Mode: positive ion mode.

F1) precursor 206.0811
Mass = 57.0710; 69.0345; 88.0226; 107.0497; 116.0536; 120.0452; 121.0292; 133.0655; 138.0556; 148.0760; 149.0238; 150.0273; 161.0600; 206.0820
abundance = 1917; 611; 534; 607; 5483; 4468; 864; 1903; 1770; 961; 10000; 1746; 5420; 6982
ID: Small ions: 138.0556 C7H8NO2+, 107.0497 C7H7O+. RT = 3.5 min

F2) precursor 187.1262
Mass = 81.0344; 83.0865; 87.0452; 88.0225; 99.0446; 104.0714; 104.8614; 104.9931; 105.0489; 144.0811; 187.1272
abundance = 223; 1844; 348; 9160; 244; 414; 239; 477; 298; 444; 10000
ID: Small ions: 83.0865 C6H11+. RT = 3.5 min

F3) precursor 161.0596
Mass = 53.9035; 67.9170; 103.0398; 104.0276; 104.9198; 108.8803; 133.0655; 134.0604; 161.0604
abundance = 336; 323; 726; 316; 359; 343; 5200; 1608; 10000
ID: No annotation. RT = 3.6 min

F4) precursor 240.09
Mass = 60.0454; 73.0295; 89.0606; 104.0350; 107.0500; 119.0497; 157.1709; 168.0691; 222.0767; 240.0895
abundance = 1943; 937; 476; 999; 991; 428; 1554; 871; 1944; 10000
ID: Small ions: 107.0500 C7H7O+, 104.0350 C3H6NO3+, 89.0606 C4H9O2+. RT = 3.5 min

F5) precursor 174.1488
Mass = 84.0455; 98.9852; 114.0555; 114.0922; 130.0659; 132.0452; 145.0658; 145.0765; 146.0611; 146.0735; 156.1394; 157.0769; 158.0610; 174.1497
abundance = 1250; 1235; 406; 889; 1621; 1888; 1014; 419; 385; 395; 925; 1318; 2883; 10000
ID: Small ions: 156.1394 C9H18NO+, 114.0922 C6H12NO+. RT = 3.5 min

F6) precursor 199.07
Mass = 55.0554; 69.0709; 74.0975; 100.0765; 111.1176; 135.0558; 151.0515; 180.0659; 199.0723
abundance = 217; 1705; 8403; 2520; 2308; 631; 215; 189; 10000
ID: Small ions: 100.0765 C5H10NO+. RT = 3.1 min

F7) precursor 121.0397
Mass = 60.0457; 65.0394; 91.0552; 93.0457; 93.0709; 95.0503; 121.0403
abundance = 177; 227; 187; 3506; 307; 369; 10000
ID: Small ions: 93.0457 C5H5N2+, 65.0394 C5H5+. RT = 3.6 min

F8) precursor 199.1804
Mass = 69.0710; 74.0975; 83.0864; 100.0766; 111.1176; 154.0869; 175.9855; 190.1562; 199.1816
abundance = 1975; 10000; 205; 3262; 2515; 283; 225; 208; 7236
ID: Small ions: 111.1176 C8H15+, 100.0766 C5H10NO+. RT = 3.4 min

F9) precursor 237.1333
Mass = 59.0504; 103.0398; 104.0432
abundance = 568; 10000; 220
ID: Small ions: 103.0398 C4H7O3+. RT = 3.3 min

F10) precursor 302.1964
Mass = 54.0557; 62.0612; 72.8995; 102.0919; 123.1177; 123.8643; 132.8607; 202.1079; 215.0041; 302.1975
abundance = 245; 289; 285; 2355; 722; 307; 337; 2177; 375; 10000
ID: Small ions: 123.1177 C9H15+, 102.0919 C5H12NO+. RT = 3.4 min

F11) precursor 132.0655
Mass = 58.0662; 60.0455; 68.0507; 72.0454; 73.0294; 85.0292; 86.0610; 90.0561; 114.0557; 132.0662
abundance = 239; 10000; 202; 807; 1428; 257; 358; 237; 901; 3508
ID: Small ions: 114.0557 C5H8NO2+, 73.0294 C3H5O2+. RT = 3.6 min

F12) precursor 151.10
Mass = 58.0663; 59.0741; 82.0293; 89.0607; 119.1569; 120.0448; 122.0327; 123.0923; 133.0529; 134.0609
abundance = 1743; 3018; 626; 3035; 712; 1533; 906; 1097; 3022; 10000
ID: Small ions: 123.0923 C7H11N2+, 82.0293 C4H4NO+. RT = 3.3 min

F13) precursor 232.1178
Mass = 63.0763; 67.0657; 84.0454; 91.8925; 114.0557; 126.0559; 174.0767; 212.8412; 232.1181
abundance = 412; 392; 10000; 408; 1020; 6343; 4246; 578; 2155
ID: Small ions: 126.0559 C6H8NO2+, 114.0557 C5H8NO2+, 84.0454 C4H6NO+. RT = 3.5 min

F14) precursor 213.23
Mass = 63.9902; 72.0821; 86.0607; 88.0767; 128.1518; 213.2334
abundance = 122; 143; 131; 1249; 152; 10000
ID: No annotation. RT = 3.5 min

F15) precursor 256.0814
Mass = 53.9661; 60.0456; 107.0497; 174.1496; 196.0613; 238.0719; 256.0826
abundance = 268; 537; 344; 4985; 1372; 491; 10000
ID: Small ions: 107.0497 C7H7O+. RT = 3.5 min

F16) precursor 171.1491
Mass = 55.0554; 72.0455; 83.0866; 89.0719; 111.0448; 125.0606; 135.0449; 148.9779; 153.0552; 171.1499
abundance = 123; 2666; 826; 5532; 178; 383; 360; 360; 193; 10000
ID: Small ions: 89.0719 C3H9N2O+. RT = 3.3 min

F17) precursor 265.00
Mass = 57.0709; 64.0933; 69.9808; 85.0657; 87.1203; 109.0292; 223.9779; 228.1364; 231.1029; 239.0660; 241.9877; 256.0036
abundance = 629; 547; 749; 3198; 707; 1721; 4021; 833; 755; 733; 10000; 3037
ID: Small ions: 109.0292 C6H5O2+. RT = 3.3 min

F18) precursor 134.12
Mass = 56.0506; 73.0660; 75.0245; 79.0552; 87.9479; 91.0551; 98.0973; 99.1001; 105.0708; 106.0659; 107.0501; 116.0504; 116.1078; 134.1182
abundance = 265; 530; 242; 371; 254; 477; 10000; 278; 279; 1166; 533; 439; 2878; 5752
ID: Small ions: 116.1078 C6H14NO+. RT = 3.6 min

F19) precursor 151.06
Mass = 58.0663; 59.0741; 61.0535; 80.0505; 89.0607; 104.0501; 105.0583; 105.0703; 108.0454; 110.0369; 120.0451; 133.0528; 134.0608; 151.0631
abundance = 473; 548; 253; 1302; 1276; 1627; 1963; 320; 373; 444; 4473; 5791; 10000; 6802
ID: Small ions: 89.0607 C4H9O2+. RT = 3.1 min

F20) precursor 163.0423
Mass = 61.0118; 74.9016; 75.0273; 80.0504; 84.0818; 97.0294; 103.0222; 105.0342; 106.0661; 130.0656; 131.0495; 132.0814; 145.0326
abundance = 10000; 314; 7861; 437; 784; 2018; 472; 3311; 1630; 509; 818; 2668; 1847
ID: Small ions: 84.0818 C5H10N+. RT = 3.2 min

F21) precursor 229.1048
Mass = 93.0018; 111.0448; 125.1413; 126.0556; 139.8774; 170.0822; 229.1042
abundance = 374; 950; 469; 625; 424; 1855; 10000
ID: Small ions: 170.0822 C8H12NO3+. RT = 3.1 min

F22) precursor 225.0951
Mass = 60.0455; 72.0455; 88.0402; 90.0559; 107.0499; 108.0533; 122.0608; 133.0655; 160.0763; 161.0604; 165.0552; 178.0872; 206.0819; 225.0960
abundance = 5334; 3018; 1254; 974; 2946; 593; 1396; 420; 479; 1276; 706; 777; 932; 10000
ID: Composition C11H14NO4+; not identified further. What was isolated is the M+1 isotope of that ion. RT = 3.4 min

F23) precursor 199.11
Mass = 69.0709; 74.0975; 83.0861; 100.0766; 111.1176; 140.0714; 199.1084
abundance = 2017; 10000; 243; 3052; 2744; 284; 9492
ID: Small ions: 111.1176 C8H15+, 100.0766 C5H10NO+. RT = 3.4 min

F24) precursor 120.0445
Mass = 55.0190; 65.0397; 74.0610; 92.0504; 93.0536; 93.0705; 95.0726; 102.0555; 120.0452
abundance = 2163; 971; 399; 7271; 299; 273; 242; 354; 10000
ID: Small ions: 92.0504 C6H6N+. RT = 3.1 min

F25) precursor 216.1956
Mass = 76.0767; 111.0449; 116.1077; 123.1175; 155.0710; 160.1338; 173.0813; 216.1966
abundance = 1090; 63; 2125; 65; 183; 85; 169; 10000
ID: Small ions: 116.1077 C6H14NO+. RT = 3.6 min

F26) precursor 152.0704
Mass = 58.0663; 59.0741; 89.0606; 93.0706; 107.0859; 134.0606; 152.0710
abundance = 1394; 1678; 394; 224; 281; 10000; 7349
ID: Unassigned. RT = 3.7 min

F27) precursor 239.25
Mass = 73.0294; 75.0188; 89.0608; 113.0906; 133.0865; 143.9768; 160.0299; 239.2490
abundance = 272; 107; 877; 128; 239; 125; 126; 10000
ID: Unassigned. RT = 3.2 min

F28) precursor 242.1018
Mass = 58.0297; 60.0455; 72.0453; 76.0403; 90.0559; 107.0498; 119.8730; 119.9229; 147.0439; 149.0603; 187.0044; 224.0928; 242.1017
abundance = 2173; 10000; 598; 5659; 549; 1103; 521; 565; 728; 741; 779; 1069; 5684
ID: Small ions: 107.0498 C7H7O+, 90.0559 C3H8NO2+, 72.0453 C3H6NO+. RT = 3.6 min

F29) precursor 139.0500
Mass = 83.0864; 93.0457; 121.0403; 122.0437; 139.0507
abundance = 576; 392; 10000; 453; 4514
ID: Unknown. RT = 3.7 min

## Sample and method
Species: Pseudomonas_sp
Acquired on: Q Exactive
Preparation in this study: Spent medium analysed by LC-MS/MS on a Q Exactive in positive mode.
Material: spent medium
Treatment: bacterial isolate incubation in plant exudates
Method: Q Exactive, positive mode, LC-MS/MS
Strain: URHB0015
Dataset: Avena isolates exudates uptake
Accession: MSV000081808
